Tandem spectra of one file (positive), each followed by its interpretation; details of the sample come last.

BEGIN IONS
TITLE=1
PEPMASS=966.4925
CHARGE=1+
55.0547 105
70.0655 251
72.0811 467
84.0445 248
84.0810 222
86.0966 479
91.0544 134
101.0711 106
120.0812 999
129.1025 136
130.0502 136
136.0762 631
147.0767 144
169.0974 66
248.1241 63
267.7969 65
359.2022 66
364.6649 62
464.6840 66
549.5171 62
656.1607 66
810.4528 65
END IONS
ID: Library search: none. No formula scored well. Fragments with one fitting formula: 136.0762 C8H10NO+, 120.0812 C8H10N+, 86.0966 C5H12N+, 72.0811 C4H10N+, 70.0655 C4H8N+. Commonly read as 136.0762 (tyrosine immonium), 120.0812 (phenylalanine immonium), 86.0966 (leucine or isoleucine immonium), though other structures fit. tR 4.6 min.

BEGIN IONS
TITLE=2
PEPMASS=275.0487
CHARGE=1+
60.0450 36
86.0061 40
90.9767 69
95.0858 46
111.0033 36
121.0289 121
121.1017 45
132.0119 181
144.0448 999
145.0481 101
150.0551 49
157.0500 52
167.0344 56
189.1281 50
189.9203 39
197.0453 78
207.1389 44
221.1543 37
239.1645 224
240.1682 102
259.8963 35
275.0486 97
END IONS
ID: Tentatively Indolokine A4, O=C(C1=NC(C(=O)O)CS1)c1c[nH]c2ccccc12 (C13H10N2O3S, [M+H]+). (p = 0.67). tR 3.7 min.
Structure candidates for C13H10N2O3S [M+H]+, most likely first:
  0.67 Indolokine A4, O=C(C1=NC(C(=O)O)CS1)c1c[nH]c2ccccc12
  0.33 other

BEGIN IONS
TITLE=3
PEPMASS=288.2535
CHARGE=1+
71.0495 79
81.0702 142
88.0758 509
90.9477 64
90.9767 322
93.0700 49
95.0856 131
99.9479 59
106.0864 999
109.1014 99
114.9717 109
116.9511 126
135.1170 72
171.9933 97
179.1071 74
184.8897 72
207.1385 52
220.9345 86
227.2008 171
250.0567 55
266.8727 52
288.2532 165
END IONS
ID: [M+H]+ of C16H33NO3; a weak lead is Lauryl diethanolamide, CCCCCCCCCCCC(=O)N(CCO)CCO or something close to it. Likely class: Fatty Acyls. (p = 0.58). tR 4.8 min.
Structure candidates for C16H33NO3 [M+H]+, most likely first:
  0.58 Lauryl diethanolamide, CCCCCCCCCCCC(=O)N(CCO)CCO
  0.42 other

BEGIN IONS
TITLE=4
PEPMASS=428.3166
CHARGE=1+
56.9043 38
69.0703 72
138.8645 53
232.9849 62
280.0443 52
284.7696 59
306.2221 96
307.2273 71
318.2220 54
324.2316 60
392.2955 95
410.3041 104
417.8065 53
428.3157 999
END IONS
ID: Ion formula probably C27H42NO3+. tR 3.5 min.

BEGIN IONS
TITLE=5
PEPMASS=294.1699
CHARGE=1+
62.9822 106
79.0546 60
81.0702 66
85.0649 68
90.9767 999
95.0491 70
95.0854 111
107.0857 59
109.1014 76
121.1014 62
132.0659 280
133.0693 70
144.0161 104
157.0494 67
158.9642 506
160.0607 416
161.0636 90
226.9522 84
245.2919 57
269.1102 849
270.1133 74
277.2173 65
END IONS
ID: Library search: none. No formula scored well. Fragments with one fitting formula: 160.0607 C6H10NO4+, 132.0659 C5H10NO3+, 109.1014 C8H13+, 95.0854 C7H11+, 95.0491 C6H7O+. tR 4.2 min.

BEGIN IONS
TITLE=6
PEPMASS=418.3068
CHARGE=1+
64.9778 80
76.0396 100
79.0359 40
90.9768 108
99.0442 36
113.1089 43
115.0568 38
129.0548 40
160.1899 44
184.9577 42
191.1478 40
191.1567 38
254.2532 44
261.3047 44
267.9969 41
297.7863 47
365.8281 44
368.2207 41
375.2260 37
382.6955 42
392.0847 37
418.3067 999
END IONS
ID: The ion is C24H40N3O3+. A better scan would help confirm this. tR 5.0 min.

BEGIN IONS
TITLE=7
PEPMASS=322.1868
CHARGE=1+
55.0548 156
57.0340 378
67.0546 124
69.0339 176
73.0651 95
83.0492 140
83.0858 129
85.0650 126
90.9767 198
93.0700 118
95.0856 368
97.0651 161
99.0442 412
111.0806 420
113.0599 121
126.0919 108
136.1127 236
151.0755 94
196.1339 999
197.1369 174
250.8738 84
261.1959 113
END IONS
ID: Ion formula probably C14H28NO7+. The call may need more than this one scan. (p = 0.62). tR 3.8 min.

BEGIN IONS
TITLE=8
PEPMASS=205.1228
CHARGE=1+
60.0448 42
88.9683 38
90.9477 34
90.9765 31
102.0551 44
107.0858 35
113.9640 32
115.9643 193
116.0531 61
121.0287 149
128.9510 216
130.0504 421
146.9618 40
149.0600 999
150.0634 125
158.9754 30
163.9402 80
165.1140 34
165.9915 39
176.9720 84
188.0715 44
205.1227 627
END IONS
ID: Ion formula probably C13H17O2+. A better scan would help confirm this. (p = 0.73). tR 4.1 min.

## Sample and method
Source: Homo sapiens
Acquired on: Q Exactive
Study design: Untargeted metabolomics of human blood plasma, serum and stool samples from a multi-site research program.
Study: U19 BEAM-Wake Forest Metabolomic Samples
